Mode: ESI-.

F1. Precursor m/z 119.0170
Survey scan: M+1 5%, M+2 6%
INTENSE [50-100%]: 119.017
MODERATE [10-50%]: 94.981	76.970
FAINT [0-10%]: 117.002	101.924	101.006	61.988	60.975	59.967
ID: Likely inorganic or metal-containing ion. (p = 0.80). tR 12.8 min. CE 33.

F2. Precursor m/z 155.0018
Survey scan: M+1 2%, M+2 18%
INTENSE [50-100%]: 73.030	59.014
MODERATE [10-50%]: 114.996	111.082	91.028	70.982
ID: Ranked ion formulas (unconfirmed): C3H7O5S-, score 0.72. The first would be C3H8O5S as [M-H]-. Under C3H7O5S-: peaks explained: 73.030 C3H5O2-, 59.014 C2H3O2-. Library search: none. tR 12.8 min. CE 33.

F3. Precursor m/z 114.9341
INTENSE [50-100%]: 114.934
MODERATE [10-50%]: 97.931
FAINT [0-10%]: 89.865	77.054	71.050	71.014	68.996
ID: No confident formula. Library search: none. The spectrum may be mixed. tR 12.8 min. CE 33.

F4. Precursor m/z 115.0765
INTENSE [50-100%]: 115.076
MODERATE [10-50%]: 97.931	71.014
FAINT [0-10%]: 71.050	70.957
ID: C6H11O2-; most likely C6H12O2 as [M-H]-. No structure assigned. The spectrum may be mixed. tR 12.8 min. CE 33.

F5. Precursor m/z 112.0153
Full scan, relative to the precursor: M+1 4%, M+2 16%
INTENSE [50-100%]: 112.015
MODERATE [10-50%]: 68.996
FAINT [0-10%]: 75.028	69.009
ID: C3H2N3O2-; most likely C3H3N3O2 as [M-H]-. No structure assigned. tR 12.8 min. CE 33.

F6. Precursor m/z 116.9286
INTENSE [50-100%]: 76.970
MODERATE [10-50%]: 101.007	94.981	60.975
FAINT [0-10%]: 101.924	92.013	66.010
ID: Likely inorganic or metal-containing ion. (p = 0.80). tR 12.8 min. CE 33.

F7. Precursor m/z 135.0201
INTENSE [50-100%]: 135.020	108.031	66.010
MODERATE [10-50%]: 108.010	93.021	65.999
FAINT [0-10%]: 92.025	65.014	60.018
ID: Ion formula probably C6H3N2O2-. The spectrum may be mixed. tR 12.7 min. CE 33.

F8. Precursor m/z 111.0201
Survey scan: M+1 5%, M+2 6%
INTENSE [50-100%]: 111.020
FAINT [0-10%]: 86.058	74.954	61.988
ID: Ion formula probably C4H3N2O2-. A better scan would help confirm this. tR 12.8 min. CE 33.

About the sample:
MS platform: Thermo Orbitrap Exploris 120
Sample: run type: pooled QC; material: Colon; chromatography: HILIC; ACQUITY UPLC BEH Amide (150 x 2.1 mm, 1.7 μm)
Study: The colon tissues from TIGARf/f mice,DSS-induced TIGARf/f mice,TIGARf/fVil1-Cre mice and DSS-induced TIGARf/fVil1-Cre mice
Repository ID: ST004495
